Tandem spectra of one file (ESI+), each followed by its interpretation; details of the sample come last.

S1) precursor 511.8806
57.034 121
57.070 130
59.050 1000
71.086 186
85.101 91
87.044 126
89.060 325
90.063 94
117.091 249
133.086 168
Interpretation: Low-mass fragments fit 133.086 C6H13O3+, 117.091 C6H13O2+, 89.060 C4H9O2+, 87.044 C4H7O2+, 85.101 C6H13+, 71.086 C5H11+, 59.050 C3H7O+, 57.070 C4H9+, 57.034 C3H5O+. Often a marker: 133.086 (polyethylene glycol unit), 89.060 (polyethylene glycol unit); isomers are possible. Retention time: 7.3 min.

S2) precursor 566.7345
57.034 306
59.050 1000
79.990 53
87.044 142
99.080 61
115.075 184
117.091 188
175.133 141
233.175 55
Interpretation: Low-mass fragments fit 117.091 C6H13O2+, 115.075 C6H11O2+, 99.080 C6H11O+, 87.044 C4H7O2+, 59.050 C3H7O+, 57.034 C3H5O+. Retention time: 9.8 min.

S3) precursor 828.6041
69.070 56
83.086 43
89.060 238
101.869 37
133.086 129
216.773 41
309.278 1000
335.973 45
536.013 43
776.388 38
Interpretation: Tentatively CCCCCCCCC=CCCCCCCCC(=O)OCCOCCOCCOCCOCCOCCOCCOCCOCCOCCOCCOCCO or a related isomer (C42H82O14, [M+NH4]+). Confidence 0.65. Retention time: 8.2 min.
Structure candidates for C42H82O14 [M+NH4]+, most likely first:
- CCCCCCCCC=CCCCCCCCC(=O)OCCOCCOCCOCCOCCOCCOCCOCCOCCOCCOCCOCCO 0.65
- other 0.35
Peak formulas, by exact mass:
- 309.278 = C20H37O2+
- 133.086 = C6H13O3+
- 89.060 = C4H9O2+
- 83.086 = C6H11+
- 69.070 = C5H9+

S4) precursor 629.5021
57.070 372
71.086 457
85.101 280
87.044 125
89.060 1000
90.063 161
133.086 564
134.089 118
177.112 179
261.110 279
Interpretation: Best ion formula, uncertain: C32H70NO10+. What was isolated is the M+1 isotope of that ion. Confidence 0.63. Retention time: 7.4 min.

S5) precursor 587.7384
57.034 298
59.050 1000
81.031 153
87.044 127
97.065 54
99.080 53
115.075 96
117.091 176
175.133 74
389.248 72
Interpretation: Low-mass fragments fit 117.091 C6H13O2+, 115.075 C6H11O2+, 99.080 C6H11O+, 97.065 C6H9O+, 87.044 C4H7O2+, 59.050 C3H7O+, 57.034 C3H5O+. Retention time: 9.9 min.

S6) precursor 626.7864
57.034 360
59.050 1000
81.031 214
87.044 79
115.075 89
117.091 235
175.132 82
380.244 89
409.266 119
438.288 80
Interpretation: Low-mass fragments fit 117.091 C6H13O2+, 115.075 C6H11O2+, 87.044 C4H7O2+, 59.050 C3H7O+, 57.034 C3H5O+. Retention time: 10.4 min.

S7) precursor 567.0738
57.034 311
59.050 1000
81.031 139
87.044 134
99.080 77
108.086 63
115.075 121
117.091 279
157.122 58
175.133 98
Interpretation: Formula candidates: C25H20NaO14+ (74% of fragment height). The first would be C25H20O14 as [M+Na]+. If C25H20NaO14+: fragments: 115.075 C6H11O2+, 99.080 C6H11O+, 87.044 C4H7O2+, 81.031 C3H6NaO+, 59.050 C3H7O+, 57.034 C3H5O+. Retention time: 9.8 min.

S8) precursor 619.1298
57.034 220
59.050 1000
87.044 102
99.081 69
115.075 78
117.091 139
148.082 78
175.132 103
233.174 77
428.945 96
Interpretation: Low-mass fragments fit 117.091 C6H13O2+, 115.075 C6H11O2+, 99.081 C6H11O+, 87.044 C4H7O2+, 59.050 C3H7O+, 57.034 C3H5O+. Retention time: 10.5 min.

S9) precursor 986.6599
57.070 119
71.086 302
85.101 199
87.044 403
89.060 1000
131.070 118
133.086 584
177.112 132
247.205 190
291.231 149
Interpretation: Tentatively CCCCCCCCCc1ccc(OCCOCCOCCOCCOCCOCCOCCOCCOCCOCCOCCOCCOCCOCCOCCOCCOCCO)cc1 or a related isomer (C49H92O18, [M+NH4]+). Confidence 0.52. Retention time: 6.7 min.
Structure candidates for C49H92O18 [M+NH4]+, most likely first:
- CCCCCCCCCc1ccc(OCCOCCOCCOCCOCCOCCOCCOCCOCCOCCOCCOCCOCCOCCOCCOCCOCCO)cc1 0.37
- CCCCCCC(C)(C)c1ccc(OCCOCCOCCOCCOCCOCCOCCOCCOCCOCCOCCOCCOCCOCCOCCOCCOCCO)cc1 0.08
- CCCCCC(C)(CC)c1ccc(OCCOCCOCCOCCOCCOCCOCCOCCOCCOCCOCCOCCOCCOCCOCCOCCOCCO)cc1 0.07
- other 0.48
Peak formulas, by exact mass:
- 291.231 = C19H31O2+
- 247.205 = C17H27O+
- 177.112 = C8H17O4+
- 133.086 = C6H13O3+
- 131.070 = C6H11O3+
- 89.060 = C4H9O2+
- 87.044 = C4H7O2+
- 85.101 = C6H13+
- 71.086 = C5H11+
- 57.070 = C4H9+

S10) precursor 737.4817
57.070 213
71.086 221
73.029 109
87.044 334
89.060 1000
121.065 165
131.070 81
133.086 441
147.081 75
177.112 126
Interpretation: Low-mass fragments fit 133.086 C6H13O3+, 131.070 C6H11O3+, 121.065 C8H9O+, 89.060 C4H9O2+, 87.044 C4H7O2+, 73.029 C3H5O2+, 71.086 C5H11+, 57.070 C4H9+. Often a marker: 133.086 (polyethylene glycol unit), 89.060 (polyethylene glycol unit); isomers are possible. Formula candidates: C41H69O11+ (84% of fragment height). Retention time: 6.4 min.

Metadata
MS platform: Q Exactive
Method: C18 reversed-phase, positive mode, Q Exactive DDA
Run type: blank
Study: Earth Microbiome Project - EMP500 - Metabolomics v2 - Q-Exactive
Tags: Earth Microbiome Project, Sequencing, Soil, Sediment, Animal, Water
